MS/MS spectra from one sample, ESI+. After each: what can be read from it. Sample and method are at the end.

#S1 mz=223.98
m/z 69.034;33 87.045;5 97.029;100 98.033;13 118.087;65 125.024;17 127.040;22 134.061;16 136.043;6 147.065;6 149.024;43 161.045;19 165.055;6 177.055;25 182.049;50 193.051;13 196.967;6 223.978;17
Formula: undetermined. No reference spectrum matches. RT 380 s.

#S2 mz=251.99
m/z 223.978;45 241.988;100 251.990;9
Likely inorganic or metal-containing ion. (p = 0.80). RT 396 s.

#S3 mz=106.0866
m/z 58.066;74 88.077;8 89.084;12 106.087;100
Small ions: 88.077 C4H10NO+. Formula: undetermined. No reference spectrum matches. RT 376 s.

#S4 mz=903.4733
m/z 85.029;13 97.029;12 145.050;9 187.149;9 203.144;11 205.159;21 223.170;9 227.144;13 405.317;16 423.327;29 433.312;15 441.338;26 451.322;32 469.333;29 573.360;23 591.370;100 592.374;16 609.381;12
Small ions: 97.029 C5H5O2+, 85.029 C4H5O2+. Formula: undetermined. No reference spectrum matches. RT 373 s.

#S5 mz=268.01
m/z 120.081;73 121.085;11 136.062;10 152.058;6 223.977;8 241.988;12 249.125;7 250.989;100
Likely inorganic or metal-containing ion. This scan alone may not settle the call. (p = 0.78). RT 377 s.

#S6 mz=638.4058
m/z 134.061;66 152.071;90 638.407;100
Small ions: 152.071 C8H10NO2+. Formula: undetermined. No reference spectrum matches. RT 374 s.

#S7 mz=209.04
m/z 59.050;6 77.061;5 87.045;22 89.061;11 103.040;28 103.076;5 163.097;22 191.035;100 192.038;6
Formula: undetermined. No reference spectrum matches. RT 396 s.

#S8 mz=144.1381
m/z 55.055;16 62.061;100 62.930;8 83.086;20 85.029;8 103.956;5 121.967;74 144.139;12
Small ions: 83.086 C6H11+. Formula: undetermined. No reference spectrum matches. RT 388 s.

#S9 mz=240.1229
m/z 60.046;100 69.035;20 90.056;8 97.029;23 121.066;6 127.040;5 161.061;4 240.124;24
Small ions: 127.040 C6H7O3+, 121.066 C8H9O+, 97.029 C5H5O2+, 90.056 C3H8NO2+, 69.035 C4H5O+. Formula: undetermined. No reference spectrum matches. RT 375 s.

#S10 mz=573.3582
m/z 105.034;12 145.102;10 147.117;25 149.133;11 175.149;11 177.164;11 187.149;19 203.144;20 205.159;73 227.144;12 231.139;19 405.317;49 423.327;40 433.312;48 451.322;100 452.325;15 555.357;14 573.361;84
Small ions: 149.133 C11H17+, 147.117 C11H15+, 145.102 C11H13+. Formula: undetermined. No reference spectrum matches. RT 371 s.

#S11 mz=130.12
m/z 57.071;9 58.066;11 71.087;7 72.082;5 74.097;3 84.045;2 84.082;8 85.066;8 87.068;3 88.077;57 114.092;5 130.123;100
Formula: undetermined. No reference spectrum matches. RT 393 s.

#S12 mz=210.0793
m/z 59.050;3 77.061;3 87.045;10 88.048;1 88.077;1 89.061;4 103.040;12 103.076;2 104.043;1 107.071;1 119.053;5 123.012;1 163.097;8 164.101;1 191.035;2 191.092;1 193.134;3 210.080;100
Small ions: 107.071 C4H11O3+, 103.076 C5H11O2+, 103.040 C4H7O3+, 89.061 C4H9O2+, 88.077 C4H10NO+, 87.045 C4H7O2+, 77.061 C3H9O2+. Possible markers: 89.061 (polyethylene glycol unit). Formula: undetermined. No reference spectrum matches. RT 388 s.

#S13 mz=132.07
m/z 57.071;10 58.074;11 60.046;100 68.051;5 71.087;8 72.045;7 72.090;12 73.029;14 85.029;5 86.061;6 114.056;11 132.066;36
Small ions: 71.087 C5H11+. Formula: undetermined. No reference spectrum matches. RT 376 s.

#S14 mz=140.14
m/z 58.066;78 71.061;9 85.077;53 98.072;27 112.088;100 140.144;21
Formula: undetermined. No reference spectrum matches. RT 373 s.

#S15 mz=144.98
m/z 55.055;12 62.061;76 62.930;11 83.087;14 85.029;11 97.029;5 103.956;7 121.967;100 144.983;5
Formula: undetermined. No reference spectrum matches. RT 395 s.

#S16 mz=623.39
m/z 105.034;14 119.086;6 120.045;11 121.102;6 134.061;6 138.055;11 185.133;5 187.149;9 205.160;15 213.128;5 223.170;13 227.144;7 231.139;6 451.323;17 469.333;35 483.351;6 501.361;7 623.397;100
Small ions: 121.102 C9H13+, 119.086 C9H11+. Formula: undetermined. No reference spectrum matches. RT 397 s.

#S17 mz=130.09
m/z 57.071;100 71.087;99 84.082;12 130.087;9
Formula: undetermined. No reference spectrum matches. RT 378 s.

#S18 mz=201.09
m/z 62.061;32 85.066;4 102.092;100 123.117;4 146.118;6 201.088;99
Formula: undetermined. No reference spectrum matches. RT 393 s.

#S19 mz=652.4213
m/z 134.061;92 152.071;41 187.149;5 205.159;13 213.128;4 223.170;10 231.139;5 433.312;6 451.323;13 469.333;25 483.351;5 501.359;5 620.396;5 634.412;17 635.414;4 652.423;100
Small ions: 152.071 C8H10NO2+. Formula: undetermined. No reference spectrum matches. RT 391 s.

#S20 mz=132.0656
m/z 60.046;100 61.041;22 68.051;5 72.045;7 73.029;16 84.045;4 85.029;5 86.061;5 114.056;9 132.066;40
Small ions: 114.056 C5H8NO2+, 86.061 C4H8NO+, 73.029 C3H5O2+, 72.045 C3H6NO+, 68.051 C4H6N+. Formula: undetermined. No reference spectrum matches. RT 397 s.

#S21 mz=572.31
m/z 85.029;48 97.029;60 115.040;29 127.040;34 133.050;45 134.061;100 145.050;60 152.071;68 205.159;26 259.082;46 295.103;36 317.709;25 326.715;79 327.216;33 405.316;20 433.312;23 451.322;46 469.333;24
Small ions: 127.040 C6H7O3+, 115.040 C5H7O3+, 97.029 C5H5O2+, 85.029 C4H5O2+. Formula: undetermined. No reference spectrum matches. RT 383 s.

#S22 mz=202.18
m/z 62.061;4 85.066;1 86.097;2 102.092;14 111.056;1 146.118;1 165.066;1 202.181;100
Small ions: 146.118 C7H16NO2+, 102.092 C5H12NO+, 86.097 C5H12N+, 85.066 C5H9O+. Possible markers: 86.097 (leucine or isoleucine immonium). Formula: undetermined. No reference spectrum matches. RT 390 s.

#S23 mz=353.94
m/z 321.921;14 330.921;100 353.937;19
Likely inorganic or metal-containing ion. (p = 0.80). RT 384 s.

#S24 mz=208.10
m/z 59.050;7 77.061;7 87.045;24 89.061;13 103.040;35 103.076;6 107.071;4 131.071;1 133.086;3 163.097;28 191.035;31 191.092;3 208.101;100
Small ions: 107.071 C4H11O3+, 103.076 C5H11O2+, 103.040 C4H7O3+, 89.061 C4H9O2+, 87.045 C4H7O2+, 77.061 C3H9O2+. Possible markers: 89.061 (polyethylene glycol unit). Formula: undetermined. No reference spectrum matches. RT 390 s.

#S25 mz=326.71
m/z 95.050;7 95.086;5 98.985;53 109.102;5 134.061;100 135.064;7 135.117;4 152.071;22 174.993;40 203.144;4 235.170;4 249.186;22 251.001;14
Small ions: 95.086 C7H11+, 95.050 C6H7O+. Formula: undetermined. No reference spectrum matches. RT 383 s.

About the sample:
Species: Avena barbata
Mass spectrometer: Q Exactive
Preparation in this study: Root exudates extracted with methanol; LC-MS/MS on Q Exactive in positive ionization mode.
Setting: hydroponic culture
Method: positive mode, MS/MS, Q Exactive
Extract: methanol
Material: root exudate
Time: 9 weeks
Project: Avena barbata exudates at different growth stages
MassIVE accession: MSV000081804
